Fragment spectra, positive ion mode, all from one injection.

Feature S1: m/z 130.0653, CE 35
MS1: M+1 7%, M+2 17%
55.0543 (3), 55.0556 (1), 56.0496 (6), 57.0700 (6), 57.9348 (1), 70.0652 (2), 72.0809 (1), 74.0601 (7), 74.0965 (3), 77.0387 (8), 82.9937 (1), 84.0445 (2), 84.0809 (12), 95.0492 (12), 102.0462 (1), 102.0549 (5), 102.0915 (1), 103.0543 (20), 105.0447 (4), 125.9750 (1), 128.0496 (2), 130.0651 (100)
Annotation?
Neutral losses: HCN to 103.0543. Assigned ions: 103.0543 C8H7+, 77.0387 C6H5+. The ion is C9H8N+. May be an in-source fragment. Eluted at 8.1 min.

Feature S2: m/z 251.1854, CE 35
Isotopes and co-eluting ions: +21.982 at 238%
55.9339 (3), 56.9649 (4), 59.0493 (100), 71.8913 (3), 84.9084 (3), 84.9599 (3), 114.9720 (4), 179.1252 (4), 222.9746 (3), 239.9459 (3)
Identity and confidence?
Tentative composition C12H27O5+. (p = 0.72). Eluted at 8.1 min.
Possible structures for C12H26O5 [M+H]+ (probability): Tetrapropylene glycol, CC(O)COC(C)COC(C)COC(C)CO, p=0.23; CC(O)COC(C)COCC(C)OCC(C)O, p=0.05; other, p=0.72

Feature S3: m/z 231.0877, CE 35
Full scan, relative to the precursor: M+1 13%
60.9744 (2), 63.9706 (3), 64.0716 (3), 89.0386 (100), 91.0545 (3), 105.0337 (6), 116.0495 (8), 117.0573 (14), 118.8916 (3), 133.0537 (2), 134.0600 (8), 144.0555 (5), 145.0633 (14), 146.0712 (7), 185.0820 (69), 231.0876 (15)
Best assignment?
Neutral losses: CH2O2 to 185.0820. Assigned ions: 185.0820 C10H9N4+, 89.0386 C7H5+. [M+H]+ of C11H10N4O2; a weak lead is Hydralazine pyruvate hydrazone, CC(=NNc1nncc2ccccc12)C(=O)O or something close to it. (p = 0.52). Eluted at 8.2 min.
Possible structures for C11H10N4O2 [M+H]+ (probability): Hydralazine pyruvate hydrazone, CC(=NNc1nncc2ccccc12)C(=O)O, p=0.35; other, p=0.65

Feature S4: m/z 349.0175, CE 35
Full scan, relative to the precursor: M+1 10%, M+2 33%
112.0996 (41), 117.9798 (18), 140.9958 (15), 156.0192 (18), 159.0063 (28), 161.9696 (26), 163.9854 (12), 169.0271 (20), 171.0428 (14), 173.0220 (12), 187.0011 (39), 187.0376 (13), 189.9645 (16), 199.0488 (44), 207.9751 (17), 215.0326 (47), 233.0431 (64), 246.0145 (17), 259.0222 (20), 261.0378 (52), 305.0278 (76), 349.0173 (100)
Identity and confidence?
Neutral losses: CO2 to 305.0278. No formula scored well. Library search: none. Eluted at 8.2 min.

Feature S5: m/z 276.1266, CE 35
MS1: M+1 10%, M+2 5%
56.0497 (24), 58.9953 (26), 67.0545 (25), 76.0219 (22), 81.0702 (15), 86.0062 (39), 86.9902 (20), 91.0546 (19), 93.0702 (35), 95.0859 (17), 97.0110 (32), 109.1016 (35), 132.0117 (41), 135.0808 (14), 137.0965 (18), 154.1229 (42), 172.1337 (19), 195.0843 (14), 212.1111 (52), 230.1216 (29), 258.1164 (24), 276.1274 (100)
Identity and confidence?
Neutral losses: H2O to 258.1164, CH2O2 to 230.1216, CH2O2 + H2O to 212.1111. Assigned ions: 212.1111 C11H18NOS+, 154.1229 C9H16NO+, 132.0117 C4H6NO2S+. Tentatively 2-(7-carboxyheptyl)-1,3-thiazolidine-4-carboxylic acid, O=C(O)CCCCCCCC1NC(C(=O)O)CS1 (C12H21NO4S, [M+H]+). (p = 0.68). Eluted at 8.2 min.
Possible structures for C12H21NO4S [M+H]+ (probability): 2-(7-carboxyheptyl)-1,3-thiazolidine-4-carboxylic acid, O=C(O)CCCCCCCC1NC(C(=O)O)CS1, p=0.68; other, p=0.32

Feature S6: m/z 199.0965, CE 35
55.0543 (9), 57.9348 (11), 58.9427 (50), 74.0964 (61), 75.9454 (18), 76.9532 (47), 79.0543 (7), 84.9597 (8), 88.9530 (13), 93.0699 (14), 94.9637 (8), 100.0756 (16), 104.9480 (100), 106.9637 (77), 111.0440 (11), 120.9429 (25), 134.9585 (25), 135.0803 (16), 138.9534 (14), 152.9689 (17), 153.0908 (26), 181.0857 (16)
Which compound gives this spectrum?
Fragment formulas: 181.0857 C10H13O3+, 153.0908 C9H13O2+, 135.0803 C9H11O+. Tentative composition C10H15O4+. Some main peaks are unassigned, so the spectrum may be mixed. The spectrum may be mixed. Eluted at 8.3 min.

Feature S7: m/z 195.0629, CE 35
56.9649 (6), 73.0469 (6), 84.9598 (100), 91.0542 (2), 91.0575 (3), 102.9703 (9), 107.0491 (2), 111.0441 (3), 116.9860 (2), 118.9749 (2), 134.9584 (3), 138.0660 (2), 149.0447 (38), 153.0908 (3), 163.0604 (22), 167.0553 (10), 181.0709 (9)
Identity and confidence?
Small ions: 149.0447 C5H9O5+. No formula scored well. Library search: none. The spectrum may be mixed. Eluted at 8.3 min.

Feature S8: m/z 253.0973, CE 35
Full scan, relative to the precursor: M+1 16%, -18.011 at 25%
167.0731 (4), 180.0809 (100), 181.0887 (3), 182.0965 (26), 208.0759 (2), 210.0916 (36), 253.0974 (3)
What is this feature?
Neutral losses: HNCO to 210.0916. Main product ions: 210.0916 C14H12NO+, 182.0965 C13H12N+, 180.0809 C13H10N+. Tentatively Oxcarbazepine, NC(=O)N1c2ccccc2CC(=O)c2ccccc21 (C15H12N2O2, [M+H]+). (p = 0.61). Eluted at 8.4 min.
Possible structures for C15H12N2O2 [M+H]+ (probability): Oxcarbazepine, NC(=O)N1c2ccccc2CC(=O)c2ccccc21, p=0.61; Carbamazepine-10,11-epoxide, NC(=O)N1c2ccccc2C2OC2c2ccccc21, p=0.19; other, p=0.20

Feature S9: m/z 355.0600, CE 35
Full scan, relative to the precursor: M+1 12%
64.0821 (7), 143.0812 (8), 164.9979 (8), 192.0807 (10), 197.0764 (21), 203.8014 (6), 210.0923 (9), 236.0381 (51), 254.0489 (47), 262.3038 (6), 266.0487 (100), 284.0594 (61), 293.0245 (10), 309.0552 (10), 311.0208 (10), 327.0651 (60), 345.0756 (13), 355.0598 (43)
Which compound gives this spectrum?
Neutral losses: CO to 327.0651. Small ions: 143.0812 C6H11N2O2+. No formula scored well. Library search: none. Eluted at 8.4 min.

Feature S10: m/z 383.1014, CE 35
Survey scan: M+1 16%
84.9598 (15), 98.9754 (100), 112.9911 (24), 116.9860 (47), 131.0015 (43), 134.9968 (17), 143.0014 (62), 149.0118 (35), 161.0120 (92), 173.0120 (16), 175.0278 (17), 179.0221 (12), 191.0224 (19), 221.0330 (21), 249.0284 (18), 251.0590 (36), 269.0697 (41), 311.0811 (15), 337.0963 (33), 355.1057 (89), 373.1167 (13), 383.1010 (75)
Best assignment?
Probably not a sample metabolite as such: calcium adduct ion, CaC16H23O8+. (p = 0.83). Eluted at 8.4 min.

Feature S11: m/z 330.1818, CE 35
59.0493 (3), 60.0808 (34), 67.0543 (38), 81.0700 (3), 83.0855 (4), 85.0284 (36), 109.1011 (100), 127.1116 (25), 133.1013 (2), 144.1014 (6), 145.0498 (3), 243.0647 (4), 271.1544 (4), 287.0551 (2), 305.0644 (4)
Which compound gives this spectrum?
Small ions: 127.1116 C8H15O+, 109.1011 C8H13+, 85.0284 C4H5O2+, 67.0543 C5H7+, 60.0808 C3H10N+. Formula candidates: C18H24N3O3+ (score 0.46, explains 80%). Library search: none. The spectrum may be mixed. Eluted at 8.5 min.

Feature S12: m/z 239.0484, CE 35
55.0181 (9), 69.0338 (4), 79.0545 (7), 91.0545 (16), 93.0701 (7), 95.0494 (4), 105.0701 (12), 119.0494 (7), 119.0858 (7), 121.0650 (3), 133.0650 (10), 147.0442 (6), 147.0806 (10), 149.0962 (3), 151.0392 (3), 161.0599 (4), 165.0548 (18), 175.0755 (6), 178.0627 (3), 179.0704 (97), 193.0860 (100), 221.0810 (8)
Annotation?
Small ions: 119.0858 C9H11+, 105.0701 C8H9+, 93.0701 C7H9+, 91.0545 C7H7+, 79.0545 C6H7+, 55.0181 C3H3O+. No formula scored well. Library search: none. The spectrum may be mixed. Eluted at 8.6 min.

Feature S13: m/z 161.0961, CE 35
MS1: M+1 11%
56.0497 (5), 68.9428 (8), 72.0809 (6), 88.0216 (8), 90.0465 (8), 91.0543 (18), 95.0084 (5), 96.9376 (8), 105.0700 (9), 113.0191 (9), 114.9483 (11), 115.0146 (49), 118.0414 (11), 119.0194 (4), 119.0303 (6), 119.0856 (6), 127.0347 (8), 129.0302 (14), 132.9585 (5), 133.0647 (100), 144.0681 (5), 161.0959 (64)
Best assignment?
Neutral losses: C2H4 to 133.0647. Main product ions: 133.0647 C9H9O+, 91.0543 C7H7+. Tentative composition C11H13O+. (p = 0.84). Eluted at 8.6 min.

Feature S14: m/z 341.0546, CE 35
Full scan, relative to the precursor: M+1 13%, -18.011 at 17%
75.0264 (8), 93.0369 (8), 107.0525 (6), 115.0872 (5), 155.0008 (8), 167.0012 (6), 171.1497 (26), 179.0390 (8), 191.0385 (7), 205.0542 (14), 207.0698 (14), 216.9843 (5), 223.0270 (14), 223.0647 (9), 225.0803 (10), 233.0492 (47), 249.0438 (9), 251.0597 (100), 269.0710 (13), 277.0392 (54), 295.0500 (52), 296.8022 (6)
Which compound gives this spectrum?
Neutral losses: CH2O2 to 295.0500, CH2O2 + H2O to 277.0392. Formula candidates: C12H13N4O6S+ (score 0.14, explains 91%). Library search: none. Eluted at 8.6 min.

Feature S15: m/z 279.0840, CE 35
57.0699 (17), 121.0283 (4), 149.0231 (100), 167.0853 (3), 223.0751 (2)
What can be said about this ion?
Small ions: 57.0699 C4H9+. Formula candidates: C12H16NaO6+ (score 0.31, explains 81%); C10H19N2O3S2+ (score 0.15, explains 83%); C9H20KO7+ (score 0.14, explains 70%). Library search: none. The spectrum may be mixed. Eluted at 8.6 min.

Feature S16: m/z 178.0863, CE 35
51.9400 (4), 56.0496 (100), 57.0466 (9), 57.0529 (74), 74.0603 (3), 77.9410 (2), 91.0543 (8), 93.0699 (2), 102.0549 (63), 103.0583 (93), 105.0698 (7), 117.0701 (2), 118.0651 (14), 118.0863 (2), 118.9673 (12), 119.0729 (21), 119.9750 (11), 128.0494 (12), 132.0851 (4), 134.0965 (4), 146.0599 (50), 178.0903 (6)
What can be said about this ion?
Neutral losses: CH4O to 146.0599. Main product ions: 146.0599 C9H8NO+, 118.0651 C8H8N+, 102.0549 C4H8NO2+, 56.0496 C3H6N+. Tentative composition C10H12NO2+. (p = 0.67) The spectrum may be mixed. Eluted at 8.7 min.
Possible structures for C10H11NO2 [M+H]+ (probability): methyl 2,3-dihydroindole-1-carboxylate, COC(=O)N1CCc2ccccc21, p=0.12; other, p=0.88

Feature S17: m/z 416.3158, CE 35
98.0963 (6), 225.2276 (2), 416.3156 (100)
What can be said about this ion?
Tentative composition C26H42NO3+. This scan alone may not settle the call. (p = 0.81). Eluted at 8.7 min.

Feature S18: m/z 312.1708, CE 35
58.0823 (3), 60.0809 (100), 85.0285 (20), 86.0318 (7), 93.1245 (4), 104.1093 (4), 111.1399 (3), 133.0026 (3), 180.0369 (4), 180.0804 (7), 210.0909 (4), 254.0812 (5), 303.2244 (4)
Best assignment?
Fragment formulas: 180.0804 C13H10N+, 85.0285 C4H5O2+, 60.0809 C3H10N+. Tentative composition C18H22N3O2+. (p = 0.85). Eluted at 8.9 min.

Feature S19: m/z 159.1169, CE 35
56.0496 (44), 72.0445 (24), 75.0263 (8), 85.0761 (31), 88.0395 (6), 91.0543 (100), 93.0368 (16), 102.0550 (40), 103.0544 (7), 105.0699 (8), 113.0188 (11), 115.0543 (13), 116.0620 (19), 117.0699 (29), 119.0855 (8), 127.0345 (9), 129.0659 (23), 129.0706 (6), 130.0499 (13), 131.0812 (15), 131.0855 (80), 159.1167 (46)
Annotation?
Neutral losses: C2H4 to 131.0855, C5H8 to 91.0543. Tentative composition C12H15+. This spectrum alone may not be enough to confirm it. (p = 0.84) The spectrum may be mixed. Eluted at 9.0 min.

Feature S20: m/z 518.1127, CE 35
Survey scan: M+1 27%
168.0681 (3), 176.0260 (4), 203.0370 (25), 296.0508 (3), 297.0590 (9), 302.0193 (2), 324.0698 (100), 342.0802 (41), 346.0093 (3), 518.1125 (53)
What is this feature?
Neutral losses: C6H8O6 to 342.0802. Peaks explained: 324.0698 C18H12ClFN3+, 203.0370 C11H8ClN2+. [M+H]+ of C24H21ClFN3O7; a weak lead is 1-hydroxymidazolam beta-glucuronide, O=C(O)C1OC(OCc2ncc3n2-c2ccc(Cl)cc2C(c2ccccc2F)=NC3)C(O)C(O)C1O or something close to it. (p = 0.62). Eluted at 9.1 min.
Possible structures for C24H21ClFN3O7 [M+H]+ (probability): 1-hydroxymidazolam beta-glucuronide, O=C(O)C1OC(OCc2ncc3n2-c2ccc(Cl)cc2C(c2ccccc2F)=NC3)C(O)C(O)C1O, p=0.62; O=C(O)C1OC(OCc2cnc3n2-c2ccc(Cl)cc2C(c2ccccc2F)=NC3)C(O)C(O)C1O, p=0.08; 4-hydroxymidazolam beta-glucuronide, Cc1ncc2n1-c1ccc(Cl)cc1C(c1ccccc1F)=NC2OC1OC(C(=O)O)C(O)C(O)C1O, p=0.07; other, p=0.23

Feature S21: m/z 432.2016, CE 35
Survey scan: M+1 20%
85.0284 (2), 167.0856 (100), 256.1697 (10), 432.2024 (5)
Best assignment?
Fragments: 256.1697 C17H22NO+, 167.0856 C13H11+. [M]+ of C23H30NO7; a weak lead is Diphenhydramine N-glucuronide, C[N+](C)(CCOC(c1ccccc1)c1ccccc1)C1OC(C(=O)O)C(O)C(O)C1O or something close to it. (p = 0.65). Eluted at 9.1 min.
Possible structures for C23H30NO7 [M]+ (probability): Diphenhydramine N-glucuronide, C[N+](C)(CCOC(c1ccccc1)c1ccccc1)C1OC(C(=O)O)C(O)C(O)C1O, p=0.42; other, p=0.58

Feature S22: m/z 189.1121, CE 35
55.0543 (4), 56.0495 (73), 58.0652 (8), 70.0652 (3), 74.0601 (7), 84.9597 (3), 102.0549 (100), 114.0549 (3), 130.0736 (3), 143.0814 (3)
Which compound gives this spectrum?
Tentative composition C9H17O4+. This ion alone may not settle the call. Some main peaks are unassigned, so the spectrum may be mixed. The spectrum may be mixed. Eluted at 9.1 min.

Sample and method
MS platform: Thermo Orbitrap ID-X tribrid
Run type: pooled QC
Sample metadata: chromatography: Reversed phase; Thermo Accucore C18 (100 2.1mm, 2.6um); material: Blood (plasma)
Study: Metabolomics of COVID patients
